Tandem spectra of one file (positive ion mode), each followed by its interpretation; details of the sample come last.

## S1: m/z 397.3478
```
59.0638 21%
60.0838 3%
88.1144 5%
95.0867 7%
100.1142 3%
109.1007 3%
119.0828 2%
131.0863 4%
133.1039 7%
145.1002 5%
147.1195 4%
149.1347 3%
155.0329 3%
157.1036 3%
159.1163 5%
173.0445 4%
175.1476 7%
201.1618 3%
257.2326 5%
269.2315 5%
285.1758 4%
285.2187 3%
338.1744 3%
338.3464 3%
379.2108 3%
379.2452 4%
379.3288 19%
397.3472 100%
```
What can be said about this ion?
Fragments with one fitting formula: 159.1163 C12H15+, 131.0863 C10H11+, 109.1007 C8H13+. Formula: undetermined. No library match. RT 4.6 min.

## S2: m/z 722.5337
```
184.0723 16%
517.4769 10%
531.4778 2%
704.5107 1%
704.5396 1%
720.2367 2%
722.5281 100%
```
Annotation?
Formula candidates: C38H77NO9P+ (score 0.35, explains 72%); C45H72NO6+ (score 0.16, explains 72%). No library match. RT 5.2 min.

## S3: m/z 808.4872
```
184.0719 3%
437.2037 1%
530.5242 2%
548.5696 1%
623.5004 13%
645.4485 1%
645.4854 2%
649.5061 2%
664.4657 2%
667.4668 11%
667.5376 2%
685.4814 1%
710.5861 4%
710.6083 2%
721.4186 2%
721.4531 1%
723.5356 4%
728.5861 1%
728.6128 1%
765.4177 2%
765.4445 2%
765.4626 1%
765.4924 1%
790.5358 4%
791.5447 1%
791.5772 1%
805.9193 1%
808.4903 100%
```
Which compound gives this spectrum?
Best ion formula, uncertain: C45H72NNaO8P+. RT 5.5 min.

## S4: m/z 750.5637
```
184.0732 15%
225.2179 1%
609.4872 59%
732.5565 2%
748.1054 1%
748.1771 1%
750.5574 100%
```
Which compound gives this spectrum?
Formula candidates: C40H81NO9P+ (score 0.84, explains 83%); C47H76NO6+ (score 0.14, explains 83%). Top candidate: [M+H]+ of C40H80NO9P. If C40H81NO9P+: peaks explained: 609.4872 C33H70O7P+, 184.0732 C5H15NO4P+. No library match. RT 5.9 min.

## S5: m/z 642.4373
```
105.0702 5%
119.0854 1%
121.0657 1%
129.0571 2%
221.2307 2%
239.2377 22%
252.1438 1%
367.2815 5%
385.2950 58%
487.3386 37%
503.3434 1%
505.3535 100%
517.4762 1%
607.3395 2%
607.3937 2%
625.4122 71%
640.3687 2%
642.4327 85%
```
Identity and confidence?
Neutral losses: NH3 to 625.4122. Fragments with one fitting formula: 105.0702 C8H9+. Formula: undetermined. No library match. RT 4.6 min.

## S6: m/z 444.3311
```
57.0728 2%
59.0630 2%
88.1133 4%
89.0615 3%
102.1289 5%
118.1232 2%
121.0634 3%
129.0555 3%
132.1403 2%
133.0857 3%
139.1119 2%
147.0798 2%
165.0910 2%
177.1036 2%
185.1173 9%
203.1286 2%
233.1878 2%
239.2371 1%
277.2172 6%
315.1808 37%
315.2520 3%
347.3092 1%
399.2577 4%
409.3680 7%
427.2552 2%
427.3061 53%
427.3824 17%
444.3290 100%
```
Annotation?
Neutral losses: NH3 to 427.3061. Fragments with one fitting formula: 129.0555 C6H9O3+. Formula: undetermined. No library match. RT 4.5 min.

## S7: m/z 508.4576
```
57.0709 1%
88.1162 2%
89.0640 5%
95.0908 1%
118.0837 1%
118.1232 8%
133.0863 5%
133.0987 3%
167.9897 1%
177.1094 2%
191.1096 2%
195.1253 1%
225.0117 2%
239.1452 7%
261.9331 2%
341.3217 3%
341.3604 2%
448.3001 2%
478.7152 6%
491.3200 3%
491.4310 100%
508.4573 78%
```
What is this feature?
Neutral losses: NH3 to 491.4310. Fragments with one fitting formula: 118.1232 C6H16NO+. Formula: undetermined. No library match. RT 4.5 min.

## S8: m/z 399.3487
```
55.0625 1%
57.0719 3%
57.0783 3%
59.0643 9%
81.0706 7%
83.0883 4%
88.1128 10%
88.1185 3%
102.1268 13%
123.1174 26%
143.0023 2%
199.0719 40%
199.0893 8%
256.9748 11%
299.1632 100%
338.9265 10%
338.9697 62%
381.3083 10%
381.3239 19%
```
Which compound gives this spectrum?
Fragments with one fitting formula: 123.1174 C9H15+, 102.1268 C6H16N+, 88.1128 C5H14N+, 81.0706 C6H9+. Formula: undetermined. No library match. RT 4.8 min.

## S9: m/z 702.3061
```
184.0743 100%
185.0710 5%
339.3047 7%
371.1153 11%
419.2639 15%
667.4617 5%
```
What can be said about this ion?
Formula candidates: C27H54NNaO16P+ (score 0.11, explains 91%). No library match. RT 5.9 min.

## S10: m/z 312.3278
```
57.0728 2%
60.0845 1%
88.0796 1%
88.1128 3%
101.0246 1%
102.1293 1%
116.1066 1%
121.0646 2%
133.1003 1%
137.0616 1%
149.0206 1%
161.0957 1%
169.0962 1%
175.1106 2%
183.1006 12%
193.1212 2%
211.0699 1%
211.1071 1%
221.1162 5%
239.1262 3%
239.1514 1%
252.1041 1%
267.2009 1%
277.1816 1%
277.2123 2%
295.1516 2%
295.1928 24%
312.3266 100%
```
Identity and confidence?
Best ion formula, uncertain: C20H42NO+. The call may need more than this one scan. RT 4.4 min.

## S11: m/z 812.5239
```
341.3039 3%
385.2728 6%
627.5327 35% (C41H71O4+)
671.5025 94% (C45H67O4+)
812.5248 100% (precursor)
```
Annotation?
Best ion formula, uncertain: C47H75NO8P+. RT 5.7 min.

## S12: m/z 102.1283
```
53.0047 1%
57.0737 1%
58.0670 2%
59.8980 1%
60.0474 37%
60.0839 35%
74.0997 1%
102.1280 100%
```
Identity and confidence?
Best ion formula, uncertain: C6H16N+. Possibly formed in the source. RT 4.8 min.

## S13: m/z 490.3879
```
55.0570 1%
83.0859 5% (C6H11+)
100.1127 57% (C6H14N+)
149.0231 2%
391.2856 5% (C24H39O4+ (loss of C6H13N))
417.3498 4%
473.2993 1%
490.3867 100% (precursor)
```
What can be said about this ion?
Ion C30H52NO4+, likely [M+H]+ of C30H51NO4; structure open. RT 4.5 min.

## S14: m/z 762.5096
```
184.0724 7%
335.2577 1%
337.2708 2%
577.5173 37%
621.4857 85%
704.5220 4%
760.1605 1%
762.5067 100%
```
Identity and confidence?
Best ion formula, uncertain: C43H73NO8P+. A better scan would help confirm this. RT 5.6 min.

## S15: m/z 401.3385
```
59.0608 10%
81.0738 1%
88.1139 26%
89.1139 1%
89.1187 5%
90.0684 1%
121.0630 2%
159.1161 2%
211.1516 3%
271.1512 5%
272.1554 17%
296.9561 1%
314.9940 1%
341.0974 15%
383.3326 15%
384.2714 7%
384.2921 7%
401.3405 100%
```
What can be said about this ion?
Fragments with one fitting formula: 159.1161 C12H15+, 59.0608 C2H7N2+. Formula: undetermined. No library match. RT 5.0 min.

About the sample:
Sample origin: Mus musculus
Sample: health: diabetic; material: retina; enos background: +/+; genotype: db/db
Dataset: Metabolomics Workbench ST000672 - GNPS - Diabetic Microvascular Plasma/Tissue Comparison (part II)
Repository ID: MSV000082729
